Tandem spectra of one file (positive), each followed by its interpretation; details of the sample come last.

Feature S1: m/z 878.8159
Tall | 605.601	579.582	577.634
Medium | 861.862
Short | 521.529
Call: Ion formula probably C55H108NO6+. tR 1731 s.

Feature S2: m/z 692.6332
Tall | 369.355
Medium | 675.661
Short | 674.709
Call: Composition C47H82NO2+; not identified further. Some main peaks are unassigned, so the spectrum may be mixed. tR 1722 s.

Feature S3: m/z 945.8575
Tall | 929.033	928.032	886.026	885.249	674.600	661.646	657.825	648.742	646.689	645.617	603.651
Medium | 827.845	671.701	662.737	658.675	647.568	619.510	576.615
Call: Ion formula probably C59H113N2O6+. This ion alone may not settle the call. tR 1732 s.

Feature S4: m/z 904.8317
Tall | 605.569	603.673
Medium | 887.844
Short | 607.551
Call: Composition C57H110NO6+; not identified further. This scan alone may not settle the call. tR 1729 s.

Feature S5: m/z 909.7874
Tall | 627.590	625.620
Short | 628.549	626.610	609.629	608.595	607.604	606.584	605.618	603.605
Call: C57H106NaO6+; most likely C57H106O6 as [M+Na]+. No structure assigned. Class: Glycerolipids. This scan alone may not settle the call. Confidence 0.89. tR 1730 s.

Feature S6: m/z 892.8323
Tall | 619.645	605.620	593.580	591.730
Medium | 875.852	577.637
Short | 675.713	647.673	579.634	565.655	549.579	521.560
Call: Ion formula probably C56H110NO6+. This scan alone may not settle the call. tR 1743 s.

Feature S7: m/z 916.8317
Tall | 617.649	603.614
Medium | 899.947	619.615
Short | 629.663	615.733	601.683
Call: Composition C58H110NO6+; not identified further. This scan alone may not settle the call. Confidence 0.95. tR 1709 s.

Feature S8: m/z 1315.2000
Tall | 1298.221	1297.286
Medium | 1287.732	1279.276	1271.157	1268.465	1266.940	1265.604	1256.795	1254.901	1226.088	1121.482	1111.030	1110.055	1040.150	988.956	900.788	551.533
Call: Composition C90H156NO4+; not identified further. This ion alone may not settle the call. tR 1711 s.

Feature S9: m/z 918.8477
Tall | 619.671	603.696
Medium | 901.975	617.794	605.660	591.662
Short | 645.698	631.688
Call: Ion formula probably C58H112NO6+. tR 1744 s.

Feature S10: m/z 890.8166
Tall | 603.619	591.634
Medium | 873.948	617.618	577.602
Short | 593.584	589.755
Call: Composition C56H108NO6+; not identified further. Class: Glycerolipids. This scan alone may not settle the call. Confidence 0.98. tR 1703 s.

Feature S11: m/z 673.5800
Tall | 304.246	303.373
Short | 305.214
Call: Composition C45H76NaO2+; not identified further. What was isolated is the M+2 isotope of that ion. tR 1717 s.

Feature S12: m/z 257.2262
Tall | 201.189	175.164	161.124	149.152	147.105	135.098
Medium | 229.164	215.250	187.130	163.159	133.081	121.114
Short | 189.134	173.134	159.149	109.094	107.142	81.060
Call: Composition C19H29+; not identified further. This scan alone may not settle the call. Some main peaks are unassigned, so the spectrum may be mixed. tR 1715 s.

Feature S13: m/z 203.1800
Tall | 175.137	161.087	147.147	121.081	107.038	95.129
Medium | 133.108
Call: Ion formula probably C15H23+. This scan alone may not settle the call. Some main peaks are unassigned, so the spectrum may be mixed. tR 1718 s.

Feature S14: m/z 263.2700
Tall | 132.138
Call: Ion formula probably C14H35N2O2+. Confidence 0.74. tR 1742 s.

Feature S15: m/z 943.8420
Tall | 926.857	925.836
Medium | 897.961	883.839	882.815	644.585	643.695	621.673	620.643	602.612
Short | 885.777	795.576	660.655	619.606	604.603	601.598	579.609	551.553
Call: Mass differences fit H2O to 925.836. Ion formula probably C59H111N2O6+. This ion alone may not settle the call. Confidence 0.71. tR 1701 s.

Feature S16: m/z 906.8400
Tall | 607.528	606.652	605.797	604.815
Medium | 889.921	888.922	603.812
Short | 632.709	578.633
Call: Composition C57H110NO6+; not identified further. What was isolated is the M+2 isotope of that ion. tR 1723 s.

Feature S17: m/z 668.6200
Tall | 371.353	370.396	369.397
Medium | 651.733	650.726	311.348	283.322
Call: Ion formula probably C41H82NO5+. This scan alone may not settle the call. tR 1712 s.

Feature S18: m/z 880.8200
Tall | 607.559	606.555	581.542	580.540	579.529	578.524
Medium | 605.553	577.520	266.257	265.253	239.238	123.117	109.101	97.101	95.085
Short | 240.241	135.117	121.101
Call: Composition C55H108NO6+; not identified further. What was isolated is the M+2 isotope of that ion. tR 1733 s.

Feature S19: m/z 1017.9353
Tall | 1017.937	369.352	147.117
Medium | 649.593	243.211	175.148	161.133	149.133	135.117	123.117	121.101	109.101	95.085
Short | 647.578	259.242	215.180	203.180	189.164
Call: Low-mass fragments fit 161.133 C12H17+, 149.133 C11H17+, 147.117 C11H15+, 135.117 C10H15+, 123.117 C9H15+, 121.101 C9H13+, 109.101 C8H13+, 95.085 C7H11+. Formula: undetermined. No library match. tR 1714 s.

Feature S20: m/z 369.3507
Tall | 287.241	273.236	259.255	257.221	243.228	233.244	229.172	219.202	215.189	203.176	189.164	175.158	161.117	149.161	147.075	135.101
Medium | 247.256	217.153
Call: Ion formula probably C27H45+. This scan alone may not settle the call. Some main peaks are unassigned, so the spectrum may be mixed. tR 1725 s.

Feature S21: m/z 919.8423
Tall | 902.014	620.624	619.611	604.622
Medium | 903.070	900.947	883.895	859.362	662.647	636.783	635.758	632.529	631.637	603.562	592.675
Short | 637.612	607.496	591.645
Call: Ion formula probably C57H111N2O6+. This ion alone may not settle the call. tR 1728 s.

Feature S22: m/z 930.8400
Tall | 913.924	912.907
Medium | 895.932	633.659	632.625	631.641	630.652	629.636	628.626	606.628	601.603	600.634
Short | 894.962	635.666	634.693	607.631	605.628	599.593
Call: Composition C59H110NO6+; not identified further. What was isolated is the M+2 isotope of that ion. tR 1704 s.

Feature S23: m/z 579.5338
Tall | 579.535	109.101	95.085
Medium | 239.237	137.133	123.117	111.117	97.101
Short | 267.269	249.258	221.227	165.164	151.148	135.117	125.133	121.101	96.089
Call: Ion formula probably C37H71O4+. tR 1727 s.

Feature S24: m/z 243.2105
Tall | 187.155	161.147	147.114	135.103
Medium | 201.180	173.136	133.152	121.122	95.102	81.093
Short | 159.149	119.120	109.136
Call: Composition C18H27+; not identified further. This scan alone may not settle the call. Some main peaks are unassigned, so the spectrum may be mixed. tR 1713 s.

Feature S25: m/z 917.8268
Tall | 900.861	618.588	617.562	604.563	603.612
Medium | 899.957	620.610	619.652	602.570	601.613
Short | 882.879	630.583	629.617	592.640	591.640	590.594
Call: Ion formula probably C57H109N2O6+. This ion alone may not settle the call. tR 1702 s.

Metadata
Organism or sample type: Homo sapiens
Acquired on: LTQ Velos ETD
Method: LC-MS/MS lipidomics, positive mode
Material: blood plasma
Dataset: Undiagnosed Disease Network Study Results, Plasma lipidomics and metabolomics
